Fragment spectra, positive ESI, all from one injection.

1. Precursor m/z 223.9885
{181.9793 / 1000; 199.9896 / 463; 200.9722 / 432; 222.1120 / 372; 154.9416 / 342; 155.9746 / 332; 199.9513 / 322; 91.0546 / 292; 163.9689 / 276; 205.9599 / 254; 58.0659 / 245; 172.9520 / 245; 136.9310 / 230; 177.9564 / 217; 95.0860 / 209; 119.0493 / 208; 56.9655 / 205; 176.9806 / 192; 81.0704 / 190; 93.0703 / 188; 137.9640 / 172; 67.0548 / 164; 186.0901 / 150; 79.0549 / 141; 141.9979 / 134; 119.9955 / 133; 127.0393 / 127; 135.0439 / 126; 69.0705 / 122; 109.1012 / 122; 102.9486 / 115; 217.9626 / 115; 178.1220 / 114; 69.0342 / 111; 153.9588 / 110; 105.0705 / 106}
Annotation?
Reads as inorganic or metal-containing ion. A better scan would help confirm this. It comes off at 61 s.

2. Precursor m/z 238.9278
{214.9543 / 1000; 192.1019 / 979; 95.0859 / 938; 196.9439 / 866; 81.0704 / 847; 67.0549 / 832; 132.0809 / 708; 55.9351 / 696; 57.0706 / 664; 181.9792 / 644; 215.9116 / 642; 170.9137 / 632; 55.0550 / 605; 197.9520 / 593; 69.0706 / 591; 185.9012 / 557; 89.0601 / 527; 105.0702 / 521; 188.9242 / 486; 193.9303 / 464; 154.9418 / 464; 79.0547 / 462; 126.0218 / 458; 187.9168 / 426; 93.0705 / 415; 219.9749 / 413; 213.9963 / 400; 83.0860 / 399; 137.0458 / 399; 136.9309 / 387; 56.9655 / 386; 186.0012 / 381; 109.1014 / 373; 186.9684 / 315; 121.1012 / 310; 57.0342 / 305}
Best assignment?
Reads as inorganic or metal-containing ion. A better scan would help confirm this. It comes off at 61 s.

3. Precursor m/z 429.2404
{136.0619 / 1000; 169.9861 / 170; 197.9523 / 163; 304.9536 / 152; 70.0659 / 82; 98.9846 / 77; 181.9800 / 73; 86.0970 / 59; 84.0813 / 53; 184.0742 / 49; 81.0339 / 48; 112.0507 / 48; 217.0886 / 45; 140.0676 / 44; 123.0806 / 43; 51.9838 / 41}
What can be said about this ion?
By mass alone: 86.0970 C5H12N+, 84.0813 C5H10N+, 70.0659 C4H8N+. It comes off at 61 s.

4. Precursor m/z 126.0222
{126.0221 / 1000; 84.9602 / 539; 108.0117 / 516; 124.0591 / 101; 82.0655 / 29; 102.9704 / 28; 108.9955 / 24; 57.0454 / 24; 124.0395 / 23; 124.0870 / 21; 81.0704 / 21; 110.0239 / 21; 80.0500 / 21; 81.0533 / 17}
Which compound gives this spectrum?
Ion formula C2H8NO3S+; adduct and structure open. It comes off at 63 s.

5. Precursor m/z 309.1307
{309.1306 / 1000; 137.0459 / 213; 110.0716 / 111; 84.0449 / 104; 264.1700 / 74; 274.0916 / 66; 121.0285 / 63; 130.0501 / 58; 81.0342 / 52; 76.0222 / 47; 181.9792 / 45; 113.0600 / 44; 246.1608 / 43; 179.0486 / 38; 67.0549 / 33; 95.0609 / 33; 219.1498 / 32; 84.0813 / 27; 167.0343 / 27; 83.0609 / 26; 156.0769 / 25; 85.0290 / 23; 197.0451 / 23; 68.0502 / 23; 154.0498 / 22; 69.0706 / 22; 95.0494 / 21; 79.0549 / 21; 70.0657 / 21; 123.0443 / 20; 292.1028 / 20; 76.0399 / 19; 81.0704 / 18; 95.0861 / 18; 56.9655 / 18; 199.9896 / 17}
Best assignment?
Best ion formula, uncertain: C11H21N2O8+. A better scan would help confirm this. It comes off at 63 s.
Peaks: m/z 67.0549 C5H7+ | m/z 68.0502 C4H6N+ | m/z 69.0706 C5H9+ | m/z 70.0657 C4H8N+ | m/z 76.0399 C2H6NO2+ | m/z 79.0549 C6H7+ | m/z 81.0342 C5H5O+ | m/z 81.0704 C6H9+ | m/z 83.0609 C4H7N2+ | m/z 84.0449 C4H6NO+ | m/z 84.0813 C5H10N+ | m/z 85.0290 C4H5O2+ | m/z 95.0494 C6H7O+ | m/z 95.0609 C5H7N2+ | m/z 95.0861 C7H11+ | m/z 113.0600 C6H9O2+ | m/z 121.0285 C7H5O2+ | m/z 123.0443 C7H7O2+ | m/z 130.0501 C5H8NO3+ | m/z 137.0459 C4H9O5+ | m/z 154.0498 C7H8NO3+ | m/z 167.0343 C8H7O4+ | m/z 197.0451 C9H9O5+ | m/z 274.0916 C11H16NO7+ (H2O + NH3 lost) | m/z 292.1028 C11H18NO8+ (NH3 lost) | m/z 309.1306 C11H21N2O8+ (precursor)
Candidates, with the chance of each: 5-N-Acetyl-2-deoxy-2,3-didehydro-neuraminic acid, CC(=O)NC1C(O)C=C(C(=O)O)OC1C(O)C(O)CO as [M+NH4]+, p=0.06 | CC(=O)NC1C(O)CC(O)(C(=O)O)OC1C(O)C(O)CN as [M+H]+, p=0.05 | not listed, p=0.89

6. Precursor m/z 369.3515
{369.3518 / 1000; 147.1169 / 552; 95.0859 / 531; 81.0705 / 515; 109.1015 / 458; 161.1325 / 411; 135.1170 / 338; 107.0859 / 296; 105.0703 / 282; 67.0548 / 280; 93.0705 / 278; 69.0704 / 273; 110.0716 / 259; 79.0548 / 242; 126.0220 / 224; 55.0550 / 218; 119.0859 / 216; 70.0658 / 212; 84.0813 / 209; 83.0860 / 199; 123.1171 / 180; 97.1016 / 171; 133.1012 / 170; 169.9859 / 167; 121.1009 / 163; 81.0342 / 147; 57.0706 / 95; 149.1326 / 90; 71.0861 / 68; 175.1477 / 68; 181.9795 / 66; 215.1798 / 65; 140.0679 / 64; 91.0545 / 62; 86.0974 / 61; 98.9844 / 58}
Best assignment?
By mass alone: 161.1325 C12H17+, 149.1326 C11H17+, 147.1169 C11H15+, 135.1170 C10H15+, 133.1012 C10H13+, 123.1171 C9H15+, 121.1009 C9H13+, 119.0859 C9H11+, 110.0716 C5H8N3+, 109.1015 C8H13+, 107.0859 C8H11+, 105.0703 C8H9+, 97.1016 C7H13+, 95.0859 C7H11+, 93.0705 C7H9+, 91.0545 C7H7+, 86.0974 C5H12N+, 84.0813 C5H10N+, 83.0860 C6H11+, 81.0705 C6H9+, 81.0342 C5H5O+, 79.0548 C6H7+, 71.0861 C5H11+, 70.0658 C4H8N+, 69.0704 C5H9+, 67.0548 C5H7+, 57.0706 C4H9+, 55.0550 C4H7+. It comes off at 63 s.

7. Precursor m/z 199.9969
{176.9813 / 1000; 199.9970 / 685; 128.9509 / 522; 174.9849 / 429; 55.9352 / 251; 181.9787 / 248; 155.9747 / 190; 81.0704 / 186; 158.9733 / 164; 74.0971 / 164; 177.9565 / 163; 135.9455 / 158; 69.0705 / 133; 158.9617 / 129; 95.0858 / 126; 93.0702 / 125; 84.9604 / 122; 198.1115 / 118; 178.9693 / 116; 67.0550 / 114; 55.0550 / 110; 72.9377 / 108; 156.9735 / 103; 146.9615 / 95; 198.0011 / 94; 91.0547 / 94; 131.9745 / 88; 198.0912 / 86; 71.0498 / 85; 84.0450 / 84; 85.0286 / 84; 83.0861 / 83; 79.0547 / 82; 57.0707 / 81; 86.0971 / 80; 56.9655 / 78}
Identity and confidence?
Reads as inorganic or metal-containing ion. It comes off at 63 s.

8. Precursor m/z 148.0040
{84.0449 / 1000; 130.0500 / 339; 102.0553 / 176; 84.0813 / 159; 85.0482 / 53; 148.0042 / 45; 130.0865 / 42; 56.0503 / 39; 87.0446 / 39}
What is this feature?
Best ion formula, uncertain: C2H7NNaO3S+. The call may need more than this one scan. Much of the strong signal is not assigned to this ion. It comes off at 64 s.

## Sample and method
Source: Mus musculus
Acquired on: Q Exactive
Latitude and longitude as deposited: 35.19 N, 97.44 W
Material: heart slices
Method: C8 column, positive mode, Q Exactive
Extract: methanol-water (1:1)
Study: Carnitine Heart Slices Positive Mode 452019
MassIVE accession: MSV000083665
